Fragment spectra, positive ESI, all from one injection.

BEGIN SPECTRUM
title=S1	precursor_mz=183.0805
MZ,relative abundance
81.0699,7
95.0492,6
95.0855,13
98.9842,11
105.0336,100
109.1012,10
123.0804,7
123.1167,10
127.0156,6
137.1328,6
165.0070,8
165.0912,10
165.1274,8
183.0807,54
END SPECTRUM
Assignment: [M+H]+ of C13H10O; a weak lead is Benzophenone, O=C(c1ccccc1)c1ccccc1 or something close to it. Estimated probability 0.55. Elutes at 3.2 min.
Structure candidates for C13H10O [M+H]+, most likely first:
  Benzophenone, O=C(c1ccccc1)c1ccccc1: 32%
  something else: 68%
Peak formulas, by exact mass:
  183.0807: C13H11O+ (precursor)
  105.0336: C7H5O+ loss of C6H6
  95.0492: C6H7O+ loss of C7H4

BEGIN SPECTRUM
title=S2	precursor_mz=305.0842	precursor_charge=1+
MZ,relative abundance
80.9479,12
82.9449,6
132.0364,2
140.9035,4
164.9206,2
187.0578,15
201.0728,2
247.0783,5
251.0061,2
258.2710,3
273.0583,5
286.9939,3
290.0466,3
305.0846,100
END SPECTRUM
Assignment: Ion C10H18NaO9+, likely [M+Na]+ of C10H18O9; structure open. Elutes at 5.3 min.

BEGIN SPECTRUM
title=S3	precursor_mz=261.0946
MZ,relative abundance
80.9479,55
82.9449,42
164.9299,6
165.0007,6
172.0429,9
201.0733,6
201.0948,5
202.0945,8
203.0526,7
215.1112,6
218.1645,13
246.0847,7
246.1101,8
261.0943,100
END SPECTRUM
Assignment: Neutral losses: C2H4O2 to 201.0733. No formula scored well. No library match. Elutes at 5.4 min.

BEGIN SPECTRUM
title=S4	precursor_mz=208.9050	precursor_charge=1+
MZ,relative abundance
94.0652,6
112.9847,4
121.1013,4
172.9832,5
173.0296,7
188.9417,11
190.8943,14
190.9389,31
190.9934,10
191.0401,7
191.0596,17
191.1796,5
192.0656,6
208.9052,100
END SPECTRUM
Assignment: Neutral losses: H2O to 190.8943. No formula scored well. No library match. Elutes at 6.0 min.

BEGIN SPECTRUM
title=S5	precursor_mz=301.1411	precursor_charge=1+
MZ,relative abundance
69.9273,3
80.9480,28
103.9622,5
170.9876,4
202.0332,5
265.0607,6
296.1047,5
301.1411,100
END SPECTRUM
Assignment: Tentative composition C16H22NaO4+. Elutes at 3.4 min.

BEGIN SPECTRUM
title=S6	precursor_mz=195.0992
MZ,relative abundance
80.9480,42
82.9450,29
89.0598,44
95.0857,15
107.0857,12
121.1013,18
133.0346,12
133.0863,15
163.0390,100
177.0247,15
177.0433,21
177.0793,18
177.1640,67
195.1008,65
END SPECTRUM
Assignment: By mass alone: 133.0863 C6H13O3+, 95.0857 C7H11+, 89.0598 C4H9O2+. Commonly read as 133.0863 (polyethylene glycol unit), 89.0598 (polyethylene glycol unit), though other structures fit. No formula scored well. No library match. Elutes at 4.4 min.

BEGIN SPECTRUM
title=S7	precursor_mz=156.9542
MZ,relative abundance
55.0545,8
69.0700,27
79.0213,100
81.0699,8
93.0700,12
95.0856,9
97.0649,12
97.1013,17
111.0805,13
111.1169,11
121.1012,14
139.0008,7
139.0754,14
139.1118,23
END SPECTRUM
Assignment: No formula scored well. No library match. Elutes at 4.7 min.

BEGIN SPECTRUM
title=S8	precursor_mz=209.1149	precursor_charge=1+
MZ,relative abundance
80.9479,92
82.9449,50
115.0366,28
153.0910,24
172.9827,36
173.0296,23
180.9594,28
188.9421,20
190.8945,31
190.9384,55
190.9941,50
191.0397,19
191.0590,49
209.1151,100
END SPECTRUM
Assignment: Tentative composition C10H18NaO3+. Another ion of the same compound would help confirm this. Elutes at 2.8 min.

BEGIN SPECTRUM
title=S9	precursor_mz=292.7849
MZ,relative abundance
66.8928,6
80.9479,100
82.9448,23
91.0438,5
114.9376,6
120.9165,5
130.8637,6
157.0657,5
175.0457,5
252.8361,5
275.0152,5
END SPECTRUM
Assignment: Reads as inorganic or metal-containing ion. Estimated probability 0.80. Elutes at 3.9 min.

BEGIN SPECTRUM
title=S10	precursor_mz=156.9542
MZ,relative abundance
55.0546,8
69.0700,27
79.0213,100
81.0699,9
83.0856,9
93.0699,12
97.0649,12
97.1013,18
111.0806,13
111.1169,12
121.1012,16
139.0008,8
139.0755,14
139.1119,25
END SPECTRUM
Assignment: No formula scored well. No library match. Elutes at 5.8 min.

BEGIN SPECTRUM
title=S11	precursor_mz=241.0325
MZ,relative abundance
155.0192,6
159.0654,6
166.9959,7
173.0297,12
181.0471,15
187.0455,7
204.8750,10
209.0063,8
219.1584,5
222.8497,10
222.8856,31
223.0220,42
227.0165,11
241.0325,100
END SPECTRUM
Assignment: Neutral losses: H2O to 223.0220, CH4O to 209.0063. No formula scored well. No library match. Elutes at 6.1 min.

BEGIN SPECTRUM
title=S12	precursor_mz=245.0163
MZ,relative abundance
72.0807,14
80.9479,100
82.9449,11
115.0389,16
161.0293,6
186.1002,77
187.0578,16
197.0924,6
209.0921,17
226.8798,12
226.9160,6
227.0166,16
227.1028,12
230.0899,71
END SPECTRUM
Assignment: No formula scored well. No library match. Elutes at 2.8 min.

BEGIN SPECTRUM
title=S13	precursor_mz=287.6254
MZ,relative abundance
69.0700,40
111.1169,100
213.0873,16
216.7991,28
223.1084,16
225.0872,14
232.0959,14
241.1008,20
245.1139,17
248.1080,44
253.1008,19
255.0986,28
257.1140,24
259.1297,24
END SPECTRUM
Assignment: By mass alone: 69.0700 C5H9+. No formula scored well. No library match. Elutes at 6.4 min.

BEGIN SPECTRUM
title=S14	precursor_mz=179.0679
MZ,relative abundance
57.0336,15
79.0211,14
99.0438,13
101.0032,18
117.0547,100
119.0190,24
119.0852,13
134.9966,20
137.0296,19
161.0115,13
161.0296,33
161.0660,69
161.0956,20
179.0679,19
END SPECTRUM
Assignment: By mass alone: 119.0852 C9H11+, 117.0547 C5H9O3+, 99.0438 C5H7O2+, 57.0336 C3H5O+. No formula scored well. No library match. Elutes at 6.1 min.

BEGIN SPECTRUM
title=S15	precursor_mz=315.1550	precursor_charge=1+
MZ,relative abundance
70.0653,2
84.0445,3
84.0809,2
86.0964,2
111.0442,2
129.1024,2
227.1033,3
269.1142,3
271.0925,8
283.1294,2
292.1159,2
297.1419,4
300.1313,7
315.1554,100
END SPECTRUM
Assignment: Tentative composition C14H23N2O6+. Estimated probability 0.82. Elutes at 6.8 min.
Peak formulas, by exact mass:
  315.1554: C14H23N2O6+ (precursor)
  300.1313: C13H20N2O6+•
  283.1294: C13H19N2O5+ loss of CH4O
  271.0925: C11H15N2O6+ loss of C3H8
  269.1142: C12H17N2O5+ loss of C2H6O
  227.1033: C10H15N2O4+ loss of C4H8O2
  129.1024: C6H13N2O+ loss of C8H10O5
  111.0442: C6H7O2+
  86.0964: C5H12N+
  84.0809: C5H10N+
  84.0445: C4H6NO+
  70.0653: C4H8N+

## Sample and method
Source given for the study: environmental samples
Preparation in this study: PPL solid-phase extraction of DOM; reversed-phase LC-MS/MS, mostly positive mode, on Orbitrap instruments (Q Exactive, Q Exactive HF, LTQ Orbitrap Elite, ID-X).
Material: algae extract 5% in marine DOM
Extract: PPL solid-phase extraction
Method: laboratory 24
Project: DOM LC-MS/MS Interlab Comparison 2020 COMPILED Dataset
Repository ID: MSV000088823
